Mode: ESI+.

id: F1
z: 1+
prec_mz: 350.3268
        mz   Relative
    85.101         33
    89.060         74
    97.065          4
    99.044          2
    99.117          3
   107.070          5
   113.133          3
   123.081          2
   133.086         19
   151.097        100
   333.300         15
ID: Tentatively 2-[2-(2-tridecoxyethoxy)ethoxy]ethanol, CCCCCCCCCCCCCOCCOCCOCCO or a related isomer (C19H40O4, [M+NH4]+). Class: Organooxygen compounds. tR 11.0 min.
Peak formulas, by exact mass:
333.300: C19H41O4+ loss of NH3
151.097: C6H15O4+
107.070: C4H11O3+
97.065: C6H9O+
85.101: C6H13+
Chance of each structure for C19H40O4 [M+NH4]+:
2-[2-(2-tridecoxyethoxy)ethoxy]ethanol, CCCCCCCCCCCCCOCCOCCOCCO (0.56)
none of these (0.44)

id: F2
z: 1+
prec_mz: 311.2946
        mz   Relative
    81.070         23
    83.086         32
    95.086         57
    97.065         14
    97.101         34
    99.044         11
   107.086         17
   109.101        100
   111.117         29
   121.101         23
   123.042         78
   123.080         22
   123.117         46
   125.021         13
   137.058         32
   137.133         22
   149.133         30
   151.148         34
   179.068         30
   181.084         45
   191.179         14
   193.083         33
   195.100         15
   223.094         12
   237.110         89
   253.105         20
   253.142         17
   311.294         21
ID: Likely formula C20H38O2 ([M+H]+, ion C20H39O2+). tR 11.0 min.
Peak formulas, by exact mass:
311.294: C20H39O2+ (precursor)
151.148: C11H19+
149.133: C11H17+
137.133: C10H17+
123.117: C9H15+
121.101: C9H13+
111.117: C8H15+
109.101: C8H13+
107.086: C8H11+
99.044: C5H7O2+
97.101: C7H13+
97.065: C6H9O+
95.086: C7H11+
83.086: C6H11+
81.070: C6H9+

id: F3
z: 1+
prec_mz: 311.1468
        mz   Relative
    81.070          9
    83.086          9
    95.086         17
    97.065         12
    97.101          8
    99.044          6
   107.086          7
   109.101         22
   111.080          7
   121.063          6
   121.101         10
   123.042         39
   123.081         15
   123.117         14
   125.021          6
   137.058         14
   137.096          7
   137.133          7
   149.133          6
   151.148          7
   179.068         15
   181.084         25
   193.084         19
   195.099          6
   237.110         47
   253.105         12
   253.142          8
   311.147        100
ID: Likely formula C14H24O6 ([M+Na]+, ion C14H24NaO6+). tR 11.1 min.
Peak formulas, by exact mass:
311.147: C14H24NaO6+ (precursor)
253.142: C12H22NaO4+ loss of C2H2O2
253.105: C11H18NaO5+ loss of C3H6O
237.110: C11H18NaO4+ loss of C3H6O2
195.099: C9H16NaO3+
193.084: C9H14NaO3+
181.084: C8H14NaO3+
179.068: C8H12NaO3+
151.148: C11H19+
149.133: C11H17+
137.133: C10H17+
137.096: C9H13O+
137.058: C6H10NaO2+
125.021: C4H6NaO3+
123.117: C9H15+
123.042: C5H8NaO2+
121.101: C9H13+
121.063: C6H10NaO+
111.080: C7H11O+
109.101: C8H13+
107.086: C8H11+
99.044: C5H7O2+
97.101: C7H13+
97.065: C6H9O+
95.086: C7H11+
83.086: C6H11+
81.070: C6H9+

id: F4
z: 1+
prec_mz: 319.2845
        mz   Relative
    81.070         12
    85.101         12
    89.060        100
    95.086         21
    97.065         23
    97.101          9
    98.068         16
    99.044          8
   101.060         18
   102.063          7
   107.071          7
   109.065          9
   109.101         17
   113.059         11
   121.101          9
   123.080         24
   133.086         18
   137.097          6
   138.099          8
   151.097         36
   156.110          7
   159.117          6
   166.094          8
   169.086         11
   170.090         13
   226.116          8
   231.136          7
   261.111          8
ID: Tentatively Triethylene Glycol Monododecyl Ether, CCCCCCCCCCCCOCCOCCOCCO or a related isomer (C18H38O4, [M+H]+). Class: Organooxygen compounds. tR 10.9 min.
Peak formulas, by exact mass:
151.097: C6H15O4+
137.097: C9H13O+
121.101: C9H13+
113.059: C6H9O2+
109.101: C8H13+
109.065: C7H9O+
107.071: C4H11O3+
101.060: C5H9O2+
99.044: C5H7O2+
97.101: C7H13+
97.065: C6H9O+
95.086: C7H11+
85.101: C6H13+
81.070: C6H9+

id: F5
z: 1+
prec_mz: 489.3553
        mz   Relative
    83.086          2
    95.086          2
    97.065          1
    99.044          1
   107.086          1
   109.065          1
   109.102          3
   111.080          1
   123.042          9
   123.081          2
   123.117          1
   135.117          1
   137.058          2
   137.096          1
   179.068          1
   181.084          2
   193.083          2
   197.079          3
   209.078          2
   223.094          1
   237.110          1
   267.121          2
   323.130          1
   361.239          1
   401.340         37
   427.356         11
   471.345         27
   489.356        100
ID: Tentative composition C28H50NaO5+. tR 11.0 min.
Peak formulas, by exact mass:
489.356: C28H50NaO5+ (precursor)
471.345: C28H48NaO4+ loss of H2O
427.356: C27H48NaO2+ loss of CH2O3
401.340: C25H46NaO2+ loss of C3H4O3
267.121: C12H20NaO5+
209.078: C9H14NaO4+
197.079: C8H14NaO4+
193.083: C9H14NaO3+
181.084: C8H14NaO3+
137.058: C6H10NaO2+
123.042: C5H8NaO2+
109.102: C8H13+
95.086: C7H11+
83.086: C6H11+

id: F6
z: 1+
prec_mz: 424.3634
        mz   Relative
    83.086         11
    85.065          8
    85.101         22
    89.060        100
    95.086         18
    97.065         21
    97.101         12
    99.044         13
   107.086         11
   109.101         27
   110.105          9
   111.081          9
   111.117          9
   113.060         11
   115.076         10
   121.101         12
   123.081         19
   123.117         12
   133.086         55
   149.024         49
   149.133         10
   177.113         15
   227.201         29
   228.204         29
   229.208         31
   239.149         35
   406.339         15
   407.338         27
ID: Tentatively Laureth-5, CCCCCCCCCCCCOCCOCCOCCOCCOCCO or a related isomer (C22H46O6, [M+NH4]+). tR 10.9 min.
Peak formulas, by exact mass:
407.338: C22H47O6+ loss of NH3
239.149: C10H23O6+
227.201: C14H27O2+
149.133: C11H17+
123.117: C9H15+
121.101: C9H13+
115.076: C6H11O2+
113.060: C6H9O2+
111.117: C8H15+
111.081: C7H11O+
109.101: C8H13+
107.086: C8H11+
99.044: C5H7O2+
97.101: C7H13+
97.065: C6H9O+
95.086: C7H11+
85.101: C6H13+
85.065: C5H9O+
83.086: C6H11+
Chance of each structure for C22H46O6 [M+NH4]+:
Laureth-5, CCCCCCCCCCCCOCCOCCOCCOCCOCCO (0.63)
none of these (0.37)

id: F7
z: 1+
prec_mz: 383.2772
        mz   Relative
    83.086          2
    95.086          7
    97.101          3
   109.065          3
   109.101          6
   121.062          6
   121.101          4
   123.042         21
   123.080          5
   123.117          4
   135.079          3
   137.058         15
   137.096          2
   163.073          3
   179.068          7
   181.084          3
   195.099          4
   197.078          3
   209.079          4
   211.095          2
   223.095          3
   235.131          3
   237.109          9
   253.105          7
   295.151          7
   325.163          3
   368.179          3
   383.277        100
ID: By mass alone: 137.096 C9H13O+, 123.117 C9H15+, 121.101 C9H13+, 109.101 C8H13+, 109.065 C7H9O+, 97.101 C7H13+, 95.086 C7H11+, 83.086 C6H11+. tR 11.1 min.

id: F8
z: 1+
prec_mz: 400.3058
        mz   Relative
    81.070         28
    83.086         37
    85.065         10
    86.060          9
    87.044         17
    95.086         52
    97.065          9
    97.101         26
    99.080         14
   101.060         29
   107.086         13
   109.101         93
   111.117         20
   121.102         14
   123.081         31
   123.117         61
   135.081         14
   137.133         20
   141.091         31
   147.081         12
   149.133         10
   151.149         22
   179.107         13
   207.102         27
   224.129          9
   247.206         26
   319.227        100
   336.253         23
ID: Formula candidates: C22H42NO5+, score 0.87. Under C22H42NO5+: peaks explained: 336.253 C20H34NO3+, 319.227 C20H31O3+, 207.102 C12H15O3+, 179.107 C11H15O2+, 151.149 C11H19+, 149.133 C11H17+, 147.081 C10H11O+, 141.091 C8H13O2+, 137.133 C10H17+, 135.081 C9H11O+, 123.117 C9H15+, 121.102 C9H13+, 111.117 C8H15+, 109.101 C8H13+, 107.086 C8H11+, 101.060 C5H9O2+, 99.080 C6H11O+, 97.101 C7H13+, 97.065 C6H9O+, 95.086 C7H11+, 87.044 C4H7O2+, 85.065 C5H9O+, 83.086 C6H11+, 81.070 C6H9+. tR 10.9 min.

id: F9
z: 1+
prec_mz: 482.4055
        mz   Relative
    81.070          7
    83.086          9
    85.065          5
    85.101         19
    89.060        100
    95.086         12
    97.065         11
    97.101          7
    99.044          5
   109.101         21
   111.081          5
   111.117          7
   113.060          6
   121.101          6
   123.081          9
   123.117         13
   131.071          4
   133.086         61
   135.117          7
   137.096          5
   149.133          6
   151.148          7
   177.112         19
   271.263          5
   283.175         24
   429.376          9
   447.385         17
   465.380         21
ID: Likely formula C25H52O7 ([M+NH4]+, ion C25H56NO7+). tR 11.1 min.
Peak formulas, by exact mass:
465.380: C25H53O7+ loss of NH3
283.175: C12H27O7+
151.148: C11H19+
149.133: C11H17+
137.096: C9H13O+
135.117: C10H15+
131.071: C6H11O3+
123.117: C9H15+
121.101: C9H13+
113.060: C6H9O2+
111.117: C8H15+
111.081: C7H11O+
109.101: C8H13+
99.044: C5H7O2+
97.101: C7H13+
97.065: C6H9O+
95.086: C7H11+
85.101: C6H13+
85.065: C5H9O+
83.086: C6H11+
81.070: C6H9+
Chance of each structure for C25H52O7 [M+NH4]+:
CCCCCCCCCCCCCOCCOCCOCCOCCOCCOCCO (0.13)
CCCCCCCCCCCC(C)OCCOCCOCCOCCOCCOCCO (in silico) (0.07)
none of these (0.80)

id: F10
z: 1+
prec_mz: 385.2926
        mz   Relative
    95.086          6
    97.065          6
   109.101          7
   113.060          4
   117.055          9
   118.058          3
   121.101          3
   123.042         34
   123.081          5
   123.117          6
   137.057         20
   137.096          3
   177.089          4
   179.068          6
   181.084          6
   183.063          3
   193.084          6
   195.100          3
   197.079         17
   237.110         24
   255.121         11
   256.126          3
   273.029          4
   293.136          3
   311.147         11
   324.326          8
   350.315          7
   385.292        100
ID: [M+Na]+ of C20H42O5; probably 3,6,9,12-Tetraoxatetracosan-1-ol, CCCCCCCCCCCCOCCOCCOCCOCCO or a near isomer. Class: Organooxygen compounds. Another ion of the same compound would help confirm this. tR 10.9 min.
Peak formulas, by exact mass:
385.292: C20H42NaO5+ (precursor)
137.096: C9H13O+
123.117: C9H15+
121.101: C9H13+
117.055: C5H9O3+
113.060: C6H9O2+
109.101: C8H13+
97.065: C6H9O+
95.086: C7H11+

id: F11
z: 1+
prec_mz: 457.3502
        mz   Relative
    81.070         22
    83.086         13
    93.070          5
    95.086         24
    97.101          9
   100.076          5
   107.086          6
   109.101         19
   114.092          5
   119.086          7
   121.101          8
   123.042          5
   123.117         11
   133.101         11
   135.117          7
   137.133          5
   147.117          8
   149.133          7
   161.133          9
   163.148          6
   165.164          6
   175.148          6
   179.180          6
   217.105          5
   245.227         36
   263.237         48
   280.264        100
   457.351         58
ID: Tentative composition C24H50NaO6+. Another ion of the same compound would help confirm this. tR 11.1 min.

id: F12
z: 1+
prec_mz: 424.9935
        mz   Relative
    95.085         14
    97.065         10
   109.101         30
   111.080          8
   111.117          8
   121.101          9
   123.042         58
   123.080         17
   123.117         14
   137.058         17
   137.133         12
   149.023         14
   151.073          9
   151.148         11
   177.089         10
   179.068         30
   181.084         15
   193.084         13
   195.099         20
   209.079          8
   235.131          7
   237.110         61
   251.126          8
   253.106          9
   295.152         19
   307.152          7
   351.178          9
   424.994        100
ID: By mass alone: 151.148 C11H19+, 137.133 C10H17+, 123.117 C9H15+, 121.101 C9H13+, 111.117 C8H15+, 111.080 C7H11O+, 109.101 C8H13+, 97.065 C6H9O+, 95.085 C7H11+. tR 11.1 min.

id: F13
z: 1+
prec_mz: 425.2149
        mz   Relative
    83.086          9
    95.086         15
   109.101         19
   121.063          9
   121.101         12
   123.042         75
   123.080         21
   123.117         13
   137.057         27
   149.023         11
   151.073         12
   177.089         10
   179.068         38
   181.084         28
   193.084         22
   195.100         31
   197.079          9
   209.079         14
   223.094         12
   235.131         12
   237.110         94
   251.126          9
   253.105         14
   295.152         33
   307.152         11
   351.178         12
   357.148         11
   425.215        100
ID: Likely formula C20H34O8 ([M+Na]+, ion C20H34NaO8+). tR 11.0 min.
Peak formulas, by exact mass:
425.215: C20H34NaO8+ (precursor)
351.178: C17H28NaO6+ loss of C3H6O2
307.152: C15H24NaO5+
295.152: C14H24NaO5+
253.105: C11H18NaO5+
251.126: C12H20NaO4+
237.110: C11H18NaO4+
235.131: C12H20NaO3+
223.094: C10H16NaO4+
209.079: C9H14NaO4+
197.079: C8H14NaO4+
195.100: C9H16NaO3+
193.084: C9H14NaO3+
181.084: C8H14NaO3+
179.068: C8H12NaO3+
177.089: C9H14NaO2+
151.073: C7H12NaO2+
149.023: C8H5O3+
137.057: C6H10NaO2+
123.117: C9H15+
123.042: C5H8NaO2+
121.101: C9H13+
121.063: C6H10NaO+
109.101: C8H13+
95.086: C7H11+
83.086: C6H11+

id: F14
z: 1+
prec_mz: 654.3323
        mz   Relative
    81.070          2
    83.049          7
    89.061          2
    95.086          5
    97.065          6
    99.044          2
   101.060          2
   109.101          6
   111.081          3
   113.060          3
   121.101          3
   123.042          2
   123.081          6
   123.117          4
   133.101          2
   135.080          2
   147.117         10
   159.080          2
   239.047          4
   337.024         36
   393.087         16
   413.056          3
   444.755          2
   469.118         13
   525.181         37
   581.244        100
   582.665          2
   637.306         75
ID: Tentatively CC(C)(C)c1ccc(OP2(=O)OCC3(CO2)COP(=O)(Oc2ccc(C(C)(C)C)cc2C(C)(C)C)OC3)c(C(C)(C)C)c1 (C33H50O8P2, [M+NH4]+). Class: Organic phosphoric acids and derivatives. tR 11.1 min.
Peak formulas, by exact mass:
637.306: C33H51O8P2+ loss of NH3
581.244: C29H43O8P2+ loss of C4H11N
525.181: C25H35O8P2+
469.118: C21H27O8P2+
393.087: C15H23O8P2+
337.024: C11H15O8P2+
239.047: C11H12O4P+
147.117: C11H15+
109.101: C8H13+
97.065: C6H9O+
95.086: C7H11+
83.049: C5H7O+
Chance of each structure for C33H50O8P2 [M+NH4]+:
CC(C)(C)c1ccc(OP2(=O)OCC3(CO2)COP(=O)(Oc2ccc(C(C)(C)C)cc2C(C)(C)C)OC3)c(C(C)(C)C)c1 (0.65)
none of these (0.35)

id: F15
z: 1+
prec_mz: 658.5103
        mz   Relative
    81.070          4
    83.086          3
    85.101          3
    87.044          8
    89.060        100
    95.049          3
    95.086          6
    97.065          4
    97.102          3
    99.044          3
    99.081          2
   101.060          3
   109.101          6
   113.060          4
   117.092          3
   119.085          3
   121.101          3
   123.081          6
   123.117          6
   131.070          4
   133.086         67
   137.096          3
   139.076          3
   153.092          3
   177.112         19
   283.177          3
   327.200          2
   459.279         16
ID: Likely formula C33H68O11 ([M+NH4]+, ion C33H72NO11+). Class: Organooxygen compounds. tR 11.0 min.
Peak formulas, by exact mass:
177.112: C8H17O4+
133.086: C6H13O3+
123.117: C9H15+
109.101: C8H13+
97.065: C6H9O+
95.086: C7H11+
89.060: C4H9O2+
87.044: C4H7O2+
Chance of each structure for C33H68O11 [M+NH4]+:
C13-Alcohol-10-ethoxylate, CCCCCCCCCCCCCOCCOCCOCCOCCOCCOCCOCCOCCOCCOCCO (0.22)
CCCCCCCCCCCC(C)OCCOCCOCCOCCOCCOCCOCCOCCOCCOCCO (0.20)
CC(C)CCCCCCCCCCOCCOCCOCCOCCOCCOCCOCCOCCOCCOCCO (0.05)
none of these (0.53)

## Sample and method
Source given for the study: environmental samples
Instrument: Q Exactive
Sample metadata: material: seawater dissolved organic matter extract; extract: PPL solid-phase extraction, methanol eluate; setting: dark incubation experiment
Project: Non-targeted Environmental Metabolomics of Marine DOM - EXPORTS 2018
